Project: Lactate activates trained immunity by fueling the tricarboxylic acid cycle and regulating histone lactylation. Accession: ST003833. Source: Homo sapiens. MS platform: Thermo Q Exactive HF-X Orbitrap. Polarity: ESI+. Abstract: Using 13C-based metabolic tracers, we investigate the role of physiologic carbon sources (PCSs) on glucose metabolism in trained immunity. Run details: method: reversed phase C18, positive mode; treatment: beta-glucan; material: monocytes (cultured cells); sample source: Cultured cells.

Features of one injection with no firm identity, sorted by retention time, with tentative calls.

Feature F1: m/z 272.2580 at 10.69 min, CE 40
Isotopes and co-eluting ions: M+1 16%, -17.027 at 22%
272.2578 999 [C16H34NO2+ precursor] / 198.2217 507 [C13H28N+ (C3H6O2 lost)] / 218.8683 155 / 220.8837 96 / 51.9402 74 / 219.8759 68 / 203.8809 52 / 67.9350 50 / 57.0701 48 [C4H9+] / 236.8790 42 / 254.2476 36 [C16H32NO+ (H2O lost)] / 214.8731 35 / 240.9095 32 / 228.8886 31 / 203.8703 27 / 83.0855 23 [C6H11+] / 79.0465 23 / 177.1415 21 / 53.9177 20 / 51.0193 19
Assignment: Ion C16H34NO2+, likely [M+H]+ of C16H33NO2; structure open. Estimated probability 0.87.
Structure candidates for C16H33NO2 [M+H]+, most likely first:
- 0.10 3-(dodecylamino)-2-methylpropanoic acid, CCCCCCCCCCCCNCC(C)C(=O)O
- 0.90 none of these

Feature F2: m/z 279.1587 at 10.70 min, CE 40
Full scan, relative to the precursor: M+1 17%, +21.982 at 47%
149.0233 999 [C8H5O3+] / 57.0701 42 [C4H9+] / 121.0285 37 / 219.0569 37 / 223.0752 36 / 251.0701 29 / 182.0119 27 / 167.0340 27 / 164.0014 26 / 167.0854 24 / 81.0699 23
Assignment: Ion C16H23O4+, likely [M+H]+ of C16H22O4; structure open. Estimated probability 0.97.
Structure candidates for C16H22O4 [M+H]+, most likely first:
- 0.30 Dibutyl phthalate, CCCCOC(=O)c1ccccc1C(=O)OCCCC
- 0.08 Diisobutyl phthalate, CC(C)COC(=O)c1ccccc1C(=O)OCC(C)C
- 0.62 none of these

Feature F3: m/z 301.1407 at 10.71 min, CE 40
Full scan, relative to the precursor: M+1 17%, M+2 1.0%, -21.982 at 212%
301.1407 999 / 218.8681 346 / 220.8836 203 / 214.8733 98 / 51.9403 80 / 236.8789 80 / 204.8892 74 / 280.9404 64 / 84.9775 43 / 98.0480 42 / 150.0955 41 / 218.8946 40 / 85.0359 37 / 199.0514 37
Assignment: Composition C16H22NaO4+; not identified further. Another ion of the same compound would help confirm this.

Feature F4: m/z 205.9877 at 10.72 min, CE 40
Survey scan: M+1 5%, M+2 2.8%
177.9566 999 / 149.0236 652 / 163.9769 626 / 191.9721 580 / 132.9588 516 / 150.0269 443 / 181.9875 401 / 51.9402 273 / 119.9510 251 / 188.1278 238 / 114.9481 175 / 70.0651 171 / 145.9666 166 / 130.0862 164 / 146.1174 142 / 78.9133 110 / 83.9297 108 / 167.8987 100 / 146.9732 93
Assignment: Reads as inorganic or metal-containing ion. Estimated probability 0.80.

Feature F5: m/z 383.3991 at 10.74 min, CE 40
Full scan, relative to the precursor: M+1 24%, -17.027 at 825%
81.0699 999 [C6H9+] / 93.0699 689 [C7H9+] / 303.7571 640 / 51.9412 561
Assignment: Tentative composition C24H51N2O+. Estimated probability 0.59.
Structure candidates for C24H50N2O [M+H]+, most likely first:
- 0.22 C=CC(CCOCC)(C(CCCCCCCC)N(CC)CC)N(CC)CC
- 0.78 none of these

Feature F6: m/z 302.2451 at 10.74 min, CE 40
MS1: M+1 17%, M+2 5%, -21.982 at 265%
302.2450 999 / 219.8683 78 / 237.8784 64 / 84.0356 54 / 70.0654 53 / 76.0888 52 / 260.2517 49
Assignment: Composition C18H33NNaO+; not identified further. Another ion of the same compound would help confirm this.

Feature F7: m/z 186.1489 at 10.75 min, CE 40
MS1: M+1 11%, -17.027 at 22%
186.1488 999 [C10H20NO2+ precursor] / 95.0855 543 [C7H11+ (C3H9NO2 lost)] / 109.1012 405 [C8H13+ (C2H7NO2 lost)] / 137.0961 383 [C9H13O+ (CH7NO lost)] / 67.0544 369 [C5H7+] / 71.0492 297 [C4H7O+] / 119.0856 276 [C9H11+ (CH9NO2 lost)] / 154.1224 212 [C9H16NO+ (CH4O lost)] / 93.0699 201 [C7H9+ (C3H11NO2 lost)] / 134.0965 154 [C9H12N+ (CH8O2 lost)] / 91.0542 143 [C7H7+ (C3H13NO2 lost)] / 70.0652 130 [C4H8N+] / 69.0699 115 [C5H9+] / 119.9752 110 / 135.9564 110 / 136.1121 109 [C9H14N+ (CH6O2 lost)] / 57.0702 106 [C4H9+] / 55.0545 103 [C4H7+] / 81.0699 101 [C6H9+] / 79.0543 85 [C6H7+] / 118.9673 81 / 124.1120 77 [C8H14N+ (C2H6O2 lost)] / 108.0807 77 [C7H10N+ (C3H10O2 lost)] / 86.0601 76 [C4H8NO+] / 143.0138 76 / 159.0093 67 / 109.0647 65 [C7H9O+ (C3H11NO lost)] / 83.0855 64 [C6H11+] / 84.9598 58 / 59.0271 54 / 125.1455 53 / 173.0662 52 / 164.0152 51 / 126.8495 51 / 151.1123 51 [C10H15O+ (H2O + NH3 lost)]
Assignment: Ion C10H20NO2+, likely [M+H]+ of C10H19NO2; structure open. Estimated probability 0.78.
Structure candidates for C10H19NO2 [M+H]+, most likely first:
- 0.26 methyl 2-[1-(aminomethyl)cyclohexyl]acetate, COC(=O)CC1(CN)CCCCC1
- 0.06 Atagabalin, CC1CC(CN)(CC(=O)O)CC1C
- 0.68 none of these

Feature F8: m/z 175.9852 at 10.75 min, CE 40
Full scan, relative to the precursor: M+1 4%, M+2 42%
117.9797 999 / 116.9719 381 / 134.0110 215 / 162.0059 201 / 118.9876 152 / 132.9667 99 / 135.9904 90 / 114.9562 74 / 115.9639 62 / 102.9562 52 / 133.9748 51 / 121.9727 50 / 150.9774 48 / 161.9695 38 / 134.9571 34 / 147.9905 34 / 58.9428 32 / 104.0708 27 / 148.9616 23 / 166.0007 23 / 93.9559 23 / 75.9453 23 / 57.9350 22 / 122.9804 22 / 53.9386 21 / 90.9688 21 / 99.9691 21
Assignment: Reads as inorganic or metal-containing ion. Estimated probability 0.80.

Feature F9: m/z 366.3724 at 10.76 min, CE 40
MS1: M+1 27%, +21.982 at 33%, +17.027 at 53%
366.3722 999 [C24H48NO+ precursor] / 69.0699 668 [C5H9+] / 83.0855 538 [C6H11+] / 349.3465 479 [C24H45O+ (NH3 lost)] / 97.1012 416 [C7H13+] / 81.0698 374 [C6H9+] / 95.0855 342 [C7H11+] / 331.3346 322 [C24H43+ (H2O + NH3 lost)] / 57.0701 280 [C4H9+] / 55.0544 273 [C4H7+] / 71.0856 240 [C5H11+] / 109.1013 202 [C8H13+] / 135.1170 196 [C10H15+] / 67.0544 183 [C5H7+] / 111.1170 164 [C8H15+] / 97.0649 152 [C6H9O+] / 338.2362 150 / 149.1326 141 [C11H17+] / 111.0806 133 [C7H11O+] / 107.0855 133 [C8H11+] / 79.0543 117 [C6H7+] / 100.0756 112 [C5H10NO+] / 121.1010 109 [C9H13+] / 125.0962 109 [C8H13O+] / 93.0701 108 [C7H9+] / 303.7504 105 / 85.1012 96 [C6H13+] / 123.1169 94 [C9H15+] / 125.1325 81 [C9H17+] / 114.0915 72 [C6H12NO+] / 86.0602 72 [C4H8NO+] / 177.1636 64 [C13H21+] / 178.9048 63 / 84.9598 62 / 219.8757 59 / 208.9445 58
Assignment: Ion C24H48NO+, likely [M+H]+ of C24H47NO; structure open. Likely class: Fatty Acyls. Estimated probability 0.93.

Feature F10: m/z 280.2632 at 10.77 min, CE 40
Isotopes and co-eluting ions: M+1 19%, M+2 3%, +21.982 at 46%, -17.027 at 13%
280.2630 999 [C18H34NO+ precursor] / 263.2365 975 [C18H31O+ (NH3 lost)] / 81.0699 826 [C6H9+] / 245.2261 745 [C18H29+ (H2O + NH3 lost)] / 95.0855 707 [C7H11+] / 67.0543 572 [C5H7+] / 83.0855 515 [C6H11+] / 150.0268 468 / 69.0699 457 [C5H9+] / 149.0234 448 / 109.1012 420 [C8H13+] / 55.0545 384 [C4H7+] / 97.1012 285 [C7H13+] / 123.1169 282 [C9H15+] / 133.1012 261 [C10H13+] / 107.0856 237 [C8H11+] / 149.1325 201 [C11H17+] / 57.0701 193 [C4H9+] / 121.1011 183 [C9H13+] / 147.1171 168 [C11H15+] / 93.0699 160 [C7H9+] / 105.0698 153 [C8H9+] / 97.0648 149 [C6H9O+] / 114.0913 146 [C6H12NO+] / 119.0857 146 [C9H11+] / 135.1167 144 [C10H15+] / 165.1638 136 [C12H21+] / 179.1797 127 [C13H23+] / 79.0542 125 [C6H7+] / 91.0544 122 [C7H7+] / 175.1481 120 / 161.1327 104 / 163.1479 104 [C12H19+] / 100.0758 97 [C5H10NO+] / 137.1326 95 [C10H17+] / 71.0856 94 [C5H11+]
Assignment: Tentatively the lipid FA 18:2 amide (C18H33NO, [M+H]+). Estimated probability 0.66.

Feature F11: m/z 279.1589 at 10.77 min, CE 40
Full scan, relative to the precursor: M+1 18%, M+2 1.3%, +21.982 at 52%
149.0233 999 [C8H5O3+] / 57.0701 49 [C4H9+] / 121.0284 36 / 223.0752 34 / 219.0570 32 / 167.0855 28 / 251.0695 26 / 195.0802 22
Assignment: Likely Dibutyl phthalate, CCCCOC(=O)c1ccccc1C(=O)OCCCC or a close isomer (C16H22O4, [M+H]+). Estimated probability 0.80.
Structure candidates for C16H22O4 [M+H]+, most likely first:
- 0.80 Dibutyl phthalate, CCCCOC(=O)c1ccccc1C(=O)OCCCC
- 0.06 Diisobutyl phthalate, CC(C)COC(=O)c1ccccc1C(=O)OCC(C)C
- 0.14 none of these

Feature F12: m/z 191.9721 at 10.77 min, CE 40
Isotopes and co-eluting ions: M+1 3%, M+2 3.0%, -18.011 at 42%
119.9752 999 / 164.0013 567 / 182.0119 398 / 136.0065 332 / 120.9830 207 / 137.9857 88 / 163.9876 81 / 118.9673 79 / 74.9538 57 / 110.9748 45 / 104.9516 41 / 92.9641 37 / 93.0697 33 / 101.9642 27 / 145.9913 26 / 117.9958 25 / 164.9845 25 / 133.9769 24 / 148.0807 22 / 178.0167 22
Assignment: Reads as metal adduct ion. Estimated probability 0.52.

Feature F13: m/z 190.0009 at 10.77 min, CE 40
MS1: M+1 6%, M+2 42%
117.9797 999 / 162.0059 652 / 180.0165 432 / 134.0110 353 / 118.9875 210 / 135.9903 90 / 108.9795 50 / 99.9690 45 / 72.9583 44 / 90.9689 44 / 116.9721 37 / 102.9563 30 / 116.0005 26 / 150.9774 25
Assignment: Reads as nickel adduct ion (NiC5H10NO3+). Estimated probability 0.84.

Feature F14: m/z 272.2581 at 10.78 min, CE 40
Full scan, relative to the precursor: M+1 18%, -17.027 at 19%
272.2578 999 [C16H34NO2+ precursor] / 198.2216 392 [C13H28N+ (C3H6O2 lost)] / 220.8837 121 / 218.8684 119 / 219.8757 64 / 254.2472 47 [C16H32NO+ (H2O lost)] / 51.9403 38 / 236.8784 33 / 67.9348 28 / 90.9767 27 / 240.9089 20 / 57.0700 19 [C4H9+] / 71.8882 18 / 189.0885 17 / 150.9997 17 / 121.1015 16 [C9H13+]
Assignment: Ion C16H34NO2+, likely [M+H]+ of C16H33NO2; structure open. Estimated probability 0.88.
Structure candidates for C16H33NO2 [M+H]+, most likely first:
- 0.10 3-(dodecylamino)-2-methylpropanoic acid, CCCCCCCCCCCCNCC(C)C(=O)O
- 0.90 none of these

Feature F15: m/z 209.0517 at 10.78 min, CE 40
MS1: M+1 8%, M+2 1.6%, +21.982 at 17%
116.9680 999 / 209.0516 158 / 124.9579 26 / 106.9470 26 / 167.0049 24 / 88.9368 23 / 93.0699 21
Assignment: Reads as inorganic or metal-containing ion. Estimated probability 0.80.

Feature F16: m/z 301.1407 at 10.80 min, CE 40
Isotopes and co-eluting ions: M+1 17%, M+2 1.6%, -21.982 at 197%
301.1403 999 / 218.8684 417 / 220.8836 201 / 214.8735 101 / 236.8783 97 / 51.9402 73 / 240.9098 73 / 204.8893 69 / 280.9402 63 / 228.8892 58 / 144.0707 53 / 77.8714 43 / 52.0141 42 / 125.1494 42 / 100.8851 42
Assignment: Composition C16H22NaO4+; not identified further. Another ion of the same compound would help confirm this.
